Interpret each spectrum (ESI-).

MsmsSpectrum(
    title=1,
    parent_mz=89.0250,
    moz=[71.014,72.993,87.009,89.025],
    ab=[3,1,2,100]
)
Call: Ion C3H5O3-, likely [M-H]- of C3H6O3; structure open. RT = 3.2 min Collision energy 53.
Chance of each structure for C3H6O3 [M-H]-: 12% Lactic acid, CC(O)C(=O)O | 8% 1,1-dihydroxypropan-2-one, CC(=O)C(O)O | 6% Dihydroxyacetone, O=C(CO)CO | 5% prop-2-ene-1,1,2-triol, C=C(O)C(O)O | 4% 3,3-dihydroxypropanal, O=CCC(O)O | 65% something else
Peak formulas, by exact mass: 71.014 = C3H3O2- | 72.993 = C2HO3- | 89.025 = precursor

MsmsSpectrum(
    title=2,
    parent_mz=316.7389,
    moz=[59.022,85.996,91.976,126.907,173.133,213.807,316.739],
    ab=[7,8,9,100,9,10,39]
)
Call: Reads as inorganic or metal-containing ion. RT = 3.3 min Collision energy 53.

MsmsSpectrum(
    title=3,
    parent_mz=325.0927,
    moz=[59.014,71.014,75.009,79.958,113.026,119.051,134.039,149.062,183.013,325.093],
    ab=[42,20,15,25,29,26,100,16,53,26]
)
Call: Losses from the precursor: C6H8O6 to 149.062. Formula: undetermined. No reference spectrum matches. RT = 3.5 min Collision energy 53.

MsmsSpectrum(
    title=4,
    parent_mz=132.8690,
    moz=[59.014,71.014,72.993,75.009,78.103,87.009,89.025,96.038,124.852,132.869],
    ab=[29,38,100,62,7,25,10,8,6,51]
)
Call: Formula: undetermined. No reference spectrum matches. The spectrum may be mixed. RT = 2.0 min Collision energy 53.

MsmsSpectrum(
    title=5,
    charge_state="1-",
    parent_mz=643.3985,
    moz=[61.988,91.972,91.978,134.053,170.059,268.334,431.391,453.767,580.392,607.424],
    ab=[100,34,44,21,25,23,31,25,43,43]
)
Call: Tentative composition C35H60ClO8-. This ion alone may not settle the call. Some main peaks are unassigned, so the spectrum may be mixed. RT = 2.6 min Collision energy 53.

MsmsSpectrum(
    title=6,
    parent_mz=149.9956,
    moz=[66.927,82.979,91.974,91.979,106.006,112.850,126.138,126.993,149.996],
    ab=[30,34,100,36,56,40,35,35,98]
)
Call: Reads as inorganic or metal-containing ion. RT = 4.5 min Collision energy 53.

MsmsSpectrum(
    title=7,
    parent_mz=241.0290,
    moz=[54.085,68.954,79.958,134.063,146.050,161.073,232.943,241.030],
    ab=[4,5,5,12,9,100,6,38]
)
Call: Losses from the precursor: SO3 to 161.073. Formula candidates: C9H9N2O4S- 0.30. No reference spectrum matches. The spectrum may be mixed. RT = 2.0 min Collision energy 53.

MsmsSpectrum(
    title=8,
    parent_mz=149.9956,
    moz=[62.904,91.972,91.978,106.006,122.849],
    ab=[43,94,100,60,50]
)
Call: Reads as inorganic or metal-containing ion. RT = 2.6 min Collision energy 53.

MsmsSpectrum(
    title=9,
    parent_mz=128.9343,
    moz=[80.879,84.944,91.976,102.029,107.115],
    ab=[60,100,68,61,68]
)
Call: Reads as inorganic or metal-containing ion. The spectrum may be mixed. RT = 3.2 min Collision energy 53.

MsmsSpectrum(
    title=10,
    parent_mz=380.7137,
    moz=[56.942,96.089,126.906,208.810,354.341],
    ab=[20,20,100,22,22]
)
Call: Reads as inorganic or metal-containing ion. RT = 3.3 min Collision energy 53.

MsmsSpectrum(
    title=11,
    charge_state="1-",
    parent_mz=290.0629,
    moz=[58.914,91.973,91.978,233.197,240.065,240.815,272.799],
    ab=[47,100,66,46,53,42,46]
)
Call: Reads as inorganic or metal-containing ion. RT = 2.7 min Collision energy 53.

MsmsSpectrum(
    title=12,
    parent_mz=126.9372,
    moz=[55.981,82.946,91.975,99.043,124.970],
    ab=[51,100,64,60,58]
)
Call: Reads as inorganic or metal-containing ion. RT = 3.1 min Collision energy 53.

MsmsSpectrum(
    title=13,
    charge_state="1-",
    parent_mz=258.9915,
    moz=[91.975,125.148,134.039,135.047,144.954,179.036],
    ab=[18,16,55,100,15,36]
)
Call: Tentative composition C9H7O7S-. A better scan would help confirm this. Some main peaks are unassigned, so the spectrum may be mixed. RT = 4.8 min Collision energy 53.

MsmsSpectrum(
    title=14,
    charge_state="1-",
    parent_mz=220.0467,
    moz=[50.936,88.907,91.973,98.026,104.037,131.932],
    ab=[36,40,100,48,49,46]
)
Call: Reads as inorganic or metal-containing ion. RT = 4.5 min Collision energy 53.

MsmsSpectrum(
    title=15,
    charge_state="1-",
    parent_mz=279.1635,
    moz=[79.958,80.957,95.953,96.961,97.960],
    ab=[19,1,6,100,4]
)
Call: Likely calcium adduct ion: CaC15H27O2-. RT = 1.5 min Collision energy 53.

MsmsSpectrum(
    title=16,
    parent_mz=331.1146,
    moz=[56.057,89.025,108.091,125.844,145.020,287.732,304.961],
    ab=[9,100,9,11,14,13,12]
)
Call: Formula candidates: C11H24O9P- 0.14; C13H19N2O8- 0.13. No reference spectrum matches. RT = 1.9 min Collision energy 53.

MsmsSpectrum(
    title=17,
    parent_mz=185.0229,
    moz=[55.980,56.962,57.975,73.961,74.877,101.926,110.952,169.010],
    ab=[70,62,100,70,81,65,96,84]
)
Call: Reads as inorganic or metal-containing ion. RT = 5.0 min Collision energy 53.

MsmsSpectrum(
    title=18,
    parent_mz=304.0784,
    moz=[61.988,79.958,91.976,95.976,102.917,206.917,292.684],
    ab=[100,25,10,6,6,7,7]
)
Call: Formula candidates: C11H18N3O3S2- 0.24; C10H14N3O8- 0.15. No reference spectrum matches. RT = 2.0 min Collision energy 53.

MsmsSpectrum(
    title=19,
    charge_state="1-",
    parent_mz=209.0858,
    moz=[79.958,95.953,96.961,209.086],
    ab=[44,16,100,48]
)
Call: Reads as inorganic or metal-containing ion. RT = 1.5 min Collision energy 53.

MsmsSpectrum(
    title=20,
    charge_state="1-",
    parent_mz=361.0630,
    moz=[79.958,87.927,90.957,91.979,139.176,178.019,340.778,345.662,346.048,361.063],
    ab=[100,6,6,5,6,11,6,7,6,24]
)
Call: Reads as inorganic or metal-containing ion. RT = 4.0 min Collision energy 53.

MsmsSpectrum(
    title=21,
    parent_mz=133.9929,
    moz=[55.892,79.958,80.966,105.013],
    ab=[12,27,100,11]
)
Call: Reads as inorganic or metal-containing ion. RT = 3.2 min Collision energy 53.

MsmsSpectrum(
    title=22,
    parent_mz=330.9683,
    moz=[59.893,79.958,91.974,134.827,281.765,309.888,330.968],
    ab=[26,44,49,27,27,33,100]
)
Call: Reads as inorganic or metal-containing ion. RT = 2.4 min Collision energy 53.

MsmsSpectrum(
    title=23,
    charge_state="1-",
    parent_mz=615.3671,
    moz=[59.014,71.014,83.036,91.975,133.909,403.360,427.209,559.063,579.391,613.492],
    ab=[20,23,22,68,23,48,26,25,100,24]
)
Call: Ion C33H56ClO8-, likely [M+Cl]- of C33H56O8; structure open. This ion alone may not settle the call. RT = 2.7 min Collision energy 53.
Peak formulas, by exact mass: 59.014 = C2H3O2- | 71.014 = C3H3O2- | 403.360 = C27H47O2- | 579.391 = C33H55O8-

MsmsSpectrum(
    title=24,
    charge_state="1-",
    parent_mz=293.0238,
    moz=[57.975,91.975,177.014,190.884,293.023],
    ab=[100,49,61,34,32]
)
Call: Reads as inorganic or metal-containing ion. RT = 2.3 min Collision energy 53.

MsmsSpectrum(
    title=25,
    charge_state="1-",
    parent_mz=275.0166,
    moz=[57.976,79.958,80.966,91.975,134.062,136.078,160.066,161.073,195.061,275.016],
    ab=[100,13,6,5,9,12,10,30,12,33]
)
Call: Reads as inorganic or metal-containing ion. RT = 4.0 min Collision energy 53.

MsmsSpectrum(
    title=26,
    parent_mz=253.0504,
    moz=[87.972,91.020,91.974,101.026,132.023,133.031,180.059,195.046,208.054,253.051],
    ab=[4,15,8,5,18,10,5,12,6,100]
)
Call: Tentatively Daidzein, O=c1c(-c2ccc(O)cc2)coc2cc(O)ccc12 (C15H10O4, [M-H]-). RT = 1.9 min Collision energy 53.
Chance of each structure for C15H10O4 [M-H]-: 56% Daidzein, O=c1c(-c2ccc(O)cc2)coc2cc(O)ccc12 | 6% 3',4'-Dihydroxyflavone, O=c1cc(-c2ccc(O)c(O)c2)oc2ccccc12 | 38% something else
Peak formulas, by exact mass: 180.059 = C13H8O-• | 195.046 = C13H7O2- | 208.054 = C14H8O2-• | 253.051 = precursor

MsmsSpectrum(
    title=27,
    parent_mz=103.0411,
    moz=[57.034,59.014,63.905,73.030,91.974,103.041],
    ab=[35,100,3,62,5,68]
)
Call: Formula: undetermined. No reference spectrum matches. RT = 1.6 min Collision energy 53.

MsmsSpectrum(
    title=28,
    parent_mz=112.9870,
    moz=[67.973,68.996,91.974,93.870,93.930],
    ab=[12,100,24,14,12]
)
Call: Reads as inorganic or metal-containing ion. RT = 5.2 min Collision energy 53.

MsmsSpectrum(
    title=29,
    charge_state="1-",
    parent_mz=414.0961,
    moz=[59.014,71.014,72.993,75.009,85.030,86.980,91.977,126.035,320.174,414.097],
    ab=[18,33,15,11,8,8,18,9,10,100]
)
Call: Formula: undetermined. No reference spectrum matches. RT = 3.1 min Collision energy 53.

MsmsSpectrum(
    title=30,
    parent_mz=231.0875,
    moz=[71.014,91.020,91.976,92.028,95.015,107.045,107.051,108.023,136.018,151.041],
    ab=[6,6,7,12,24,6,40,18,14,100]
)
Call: Formula: undetermined. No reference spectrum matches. The spectrum may be mixed. RT = 2.2 min Collision energy 53.

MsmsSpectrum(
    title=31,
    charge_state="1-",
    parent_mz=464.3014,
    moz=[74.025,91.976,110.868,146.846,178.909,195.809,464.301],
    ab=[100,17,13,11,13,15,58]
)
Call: [M-H]- of C26H43NO6; a weak lead is glycocholic acid, CC(CCC(=O)NCC(=O)O)C1CCC2C3C(O)CC4CC(O)CCC4(C)C3CC(O)C12C or something close to it. RT = 1.9 min Collision energy 53.
Chance of each structure for C26H43NO6 [M-H]-: 17% CC(CCC(=O)NCC(=O)O)C1CCC2C3CC(O)C4CC(O)CCC4(C)C3CC(O)C12C | 8% glycohyocholic acid, CC(CCC(=O)NCC(=O)O)C1CCC2C3C(O)C(O)C4CC(O)CCC4(C)C3CCC12C | 5% CC(CCC(=O)NCC(=O)O)C1CCC2C3(O)CCC4CC(O)CCC4(C)C3CC(O)C12C | 4% glycocholic acid, CC(CCC(=O)NCC(=O)O)C1CCC2C3C(O)CC4CC(O)CCC4(C)C3CC(O)C12C | 66% something else
Peak formulas, by exact mass: 74.025 = C2H4NO2- | 464.301 = precursor

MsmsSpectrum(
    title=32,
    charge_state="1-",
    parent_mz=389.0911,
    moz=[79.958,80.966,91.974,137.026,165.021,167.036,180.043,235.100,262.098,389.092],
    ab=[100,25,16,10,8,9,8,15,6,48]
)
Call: Tentative composition C16H21O9S-. This ion alone may not settle the call. RT = 1.9 min Collision energy 53.
Peak formulas, by exact mass: 80.966 = HO3S- | 137.026 = C7H5O3- | 167.036 = C8H7O4- | 389.092 = precursor

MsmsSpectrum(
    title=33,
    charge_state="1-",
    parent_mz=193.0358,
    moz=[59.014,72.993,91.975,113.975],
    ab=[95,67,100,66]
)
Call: Tentative composition C6H9O7-. This ion alone may not settle the call. RT = 3.3 min Collision energy 53.
Peak formulas, by exact mass: 59.014 = C2H3O2- | 72.993 = C2HO3-

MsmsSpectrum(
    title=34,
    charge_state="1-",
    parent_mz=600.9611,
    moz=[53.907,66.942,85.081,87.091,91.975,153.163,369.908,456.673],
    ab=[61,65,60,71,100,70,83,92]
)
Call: Reads as inorganic or metal-containing ion. RT = 2.3 min Collision energy 53.

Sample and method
Sample origin: Rattus norvegicus
Instrument: Thermo Q Exactive Orbitrap
Preparation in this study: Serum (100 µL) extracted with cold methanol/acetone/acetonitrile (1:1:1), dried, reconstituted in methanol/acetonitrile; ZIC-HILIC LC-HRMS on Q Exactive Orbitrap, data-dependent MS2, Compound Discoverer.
Time: 3 weeks treatment
Material: serum
Health: control (group housed)
Treatment: vehicle (saline)
Run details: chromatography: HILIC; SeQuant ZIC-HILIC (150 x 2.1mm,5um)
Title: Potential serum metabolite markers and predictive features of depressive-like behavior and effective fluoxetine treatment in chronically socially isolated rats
